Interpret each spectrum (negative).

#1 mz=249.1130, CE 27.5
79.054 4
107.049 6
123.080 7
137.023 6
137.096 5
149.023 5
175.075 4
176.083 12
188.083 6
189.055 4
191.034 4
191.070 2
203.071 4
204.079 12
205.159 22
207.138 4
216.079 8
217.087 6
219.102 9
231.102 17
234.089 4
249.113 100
Composition C14H17O4-; not identified further.

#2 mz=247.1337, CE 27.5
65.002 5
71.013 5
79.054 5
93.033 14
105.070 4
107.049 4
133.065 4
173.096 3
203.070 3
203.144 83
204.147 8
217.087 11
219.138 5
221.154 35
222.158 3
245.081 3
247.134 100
Ion C15H19O3-, likely [M-H]- of C15H20O3; structure open. Estimated probability 0.90.
Assigned peaks: m/z 107.049 C7H7O-; m/z 203.144 C14H19O-; m/z 217.087 C13H13O3-; m/z 247.134 precursor
Structure candidates for C15H20O3 [M-H]-, most likely first: Atractylenolide III, C=C1CCCC2(C)CC3(O)OC(=O)C(C)=C3CC12 0.10; other 0.90

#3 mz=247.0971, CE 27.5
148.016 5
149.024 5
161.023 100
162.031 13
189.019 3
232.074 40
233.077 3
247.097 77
Best ion formula, uncertain: C14H15O4-. Estimated probability 0.90.
Assigned peaks: m/z 149.024 C8H5O3-; m/z 161.023 C9H5O3-; m/z 232.074 C13H12O4-•; m/z 247.097 precursor

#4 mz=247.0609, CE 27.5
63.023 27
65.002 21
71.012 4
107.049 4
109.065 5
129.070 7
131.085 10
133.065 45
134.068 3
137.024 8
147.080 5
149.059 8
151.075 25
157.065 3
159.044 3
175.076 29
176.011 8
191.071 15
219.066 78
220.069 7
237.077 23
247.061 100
Composition C13H11O5-; not identified further.

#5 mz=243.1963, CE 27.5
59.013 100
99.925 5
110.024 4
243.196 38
Best ion formula, uncertain: C14H27O3-.

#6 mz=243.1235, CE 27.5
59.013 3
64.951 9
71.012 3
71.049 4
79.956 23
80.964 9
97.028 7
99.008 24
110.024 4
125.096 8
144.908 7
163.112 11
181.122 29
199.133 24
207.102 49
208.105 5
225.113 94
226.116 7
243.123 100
Neutral losses: H2O to 225.113, 2 H2O to 207.102, CO2 to 199.133. No formula scored well. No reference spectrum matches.

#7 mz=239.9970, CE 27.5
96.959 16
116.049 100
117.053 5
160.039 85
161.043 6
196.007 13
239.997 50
Neutral losses: CO2 to 196.007, SO3 to 160.039. No formula scored well. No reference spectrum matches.

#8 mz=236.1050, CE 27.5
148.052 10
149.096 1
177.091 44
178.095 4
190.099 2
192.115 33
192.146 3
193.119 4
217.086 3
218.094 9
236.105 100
Neutral losses: H2O to 218.094, CO2 to 192.115. No formula scored well. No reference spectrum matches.

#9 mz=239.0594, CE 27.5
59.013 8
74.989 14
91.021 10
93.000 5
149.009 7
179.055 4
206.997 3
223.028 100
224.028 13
Candidate ion formulas, none certain: C8H15O6S- (30% of fragment height). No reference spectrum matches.

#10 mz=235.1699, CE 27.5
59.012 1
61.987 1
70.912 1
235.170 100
Best ion formula, uncertain: C15H23O2-.

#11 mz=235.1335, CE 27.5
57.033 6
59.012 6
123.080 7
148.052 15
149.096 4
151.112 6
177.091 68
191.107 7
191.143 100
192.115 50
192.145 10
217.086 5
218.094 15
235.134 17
Ion C14H19O3-, likely [M-H]- of C14H20O3; structure open. Estimated probability 0.76.
Assigned peaks: m/z 148.052 C9H8O2-•; m/z 177.091 C11H13O2-; m/z 191.107 C12H15O2-; m/z 191.143 C13H19O-; m/z 192.115 C12H16O2-•; m/z 235.134 precursor

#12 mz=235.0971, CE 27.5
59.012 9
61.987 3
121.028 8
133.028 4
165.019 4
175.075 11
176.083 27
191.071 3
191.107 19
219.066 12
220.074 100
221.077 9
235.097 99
Neutral losses: CO2 to 191.107, C2H4O2 to 175.075. Candidate ion formulas, none certain: C13H15O4- (31% of fragment height). Top candidate: [M-H]- of C13H16O4. Assuming C13H15O4-: fragments: 219.066 C12H11O4-, 191.107 C12H15O2-. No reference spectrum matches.

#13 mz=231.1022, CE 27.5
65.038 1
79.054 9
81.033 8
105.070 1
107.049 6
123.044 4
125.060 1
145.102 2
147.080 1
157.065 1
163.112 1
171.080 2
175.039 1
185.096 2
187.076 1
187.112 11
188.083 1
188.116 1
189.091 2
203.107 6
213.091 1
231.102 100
Composition C14H15O3-; not identified further.

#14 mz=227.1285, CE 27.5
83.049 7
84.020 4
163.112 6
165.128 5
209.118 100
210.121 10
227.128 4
Best ion formula, uncertain: C12H19O4-. The call may need more than this one scan. Estimated probability 0.84.
Assigned peaks: m/z 163.112 C11H15O-; m/z 209.118 C12H17O3-; m/z 227.128 precursor

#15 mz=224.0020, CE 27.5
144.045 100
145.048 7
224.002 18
Best ion formula, uncertain: C9H6NO4S-. Estimated probability 0.70.
Assigned peaks: m/z 144.045 C9H6NO-; m/z 224.002 precursor
Structure candidates for C9H7NO4S [M-H]-, most likely first: 8-hydroxyquinoline-5-sulfonic acid, O=S(=O)(O)c1ccc(O)c2ncccc12 0.28; other 0.72

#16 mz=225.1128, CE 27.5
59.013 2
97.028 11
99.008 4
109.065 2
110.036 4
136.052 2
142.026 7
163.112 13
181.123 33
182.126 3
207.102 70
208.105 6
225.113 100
Best ion formula, uncertain: C12H17O4-. The call may need more than this one scan. Estimated probability 0.76.
Assigned peaks: m/z 181.123 C11H17O2-; m/z 207.102 C12H15O3-; m/z 225.113 precursor

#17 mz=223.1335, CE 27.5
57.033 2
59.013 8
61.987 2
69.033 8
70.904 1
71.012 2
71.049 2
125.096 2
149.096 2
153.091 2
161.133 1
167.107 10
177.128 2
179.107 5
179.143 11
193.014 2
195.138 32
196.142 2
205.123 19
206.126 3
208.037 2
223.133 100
Best ion formula, uncertain: C13H19O3-. The call may need more than this one scan. Estimated probability 0.75.
Assigned peaks: m/z 153.091 C9H13O2-; m/z 167.107 C10H15O2-; m/z 177.128 C12H17O-; m/z 179.107 C11H15O2-; m/z 179.143 C12H19O-; m/z 195.138 C12H19O2-; m/z 205.123 C13H17O2-; m/z 223.133 precursor

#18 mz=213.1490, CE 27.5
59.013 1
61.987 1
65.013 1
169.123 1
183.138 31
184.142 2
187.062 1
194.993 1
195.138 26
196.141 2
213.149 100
Neutral losses: H2O to 195.138, CH2O to 183.138. No formula scored well. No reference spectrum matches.

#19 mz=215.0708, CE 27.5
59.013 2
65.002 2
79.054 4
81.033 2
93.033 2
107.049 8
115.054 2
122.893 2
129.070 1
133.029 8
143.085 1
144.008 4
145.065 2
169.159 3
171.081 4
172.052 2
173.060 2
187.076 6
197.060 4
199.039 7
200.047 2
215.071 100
Neutral losses: H2O to 197.060, CO to 187.076, C2H2O to 173.060, CO2 to 171.081. No formula scored well. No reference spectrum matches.

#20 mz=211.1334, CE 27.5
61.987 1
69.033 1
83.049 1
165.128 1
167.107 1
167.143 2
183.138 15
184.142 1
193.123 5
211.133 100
Best ion formula, uncertain: C12H19O3-. The call may need more than this one scan. Estimated probability 0.62.
Assigned peaks: m/z 165.128 C11H17O-; m/z 183.138 C11H19O2-; m/z 193.123 C12H17O2-; m/z 211.133 precursor

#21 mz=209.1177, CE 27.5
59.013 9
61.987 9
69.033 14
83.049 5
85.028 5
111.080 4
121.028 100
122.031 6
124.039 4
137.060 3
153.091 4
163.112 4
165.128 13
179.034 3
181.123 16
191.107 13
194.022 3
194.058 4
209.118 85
Best ion formula, uncertain: C12H17O3-. The call may need more than this one scan.

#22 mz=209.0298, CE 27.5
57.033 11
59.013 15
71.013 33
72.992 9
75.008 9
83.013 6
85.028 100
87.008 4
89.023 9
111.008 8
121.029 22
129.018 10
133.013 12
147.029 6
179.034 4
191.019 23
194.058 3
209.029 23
Ion C6H9O8-, likely [M-H]- of C6H10O8; structure open.

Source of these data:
Species named by the depositors: Cyperus rotundus
Instrument: Q Exactive
Title: Reference metabolome of Cyperus rotundus, several tissues, redundant spectra removed
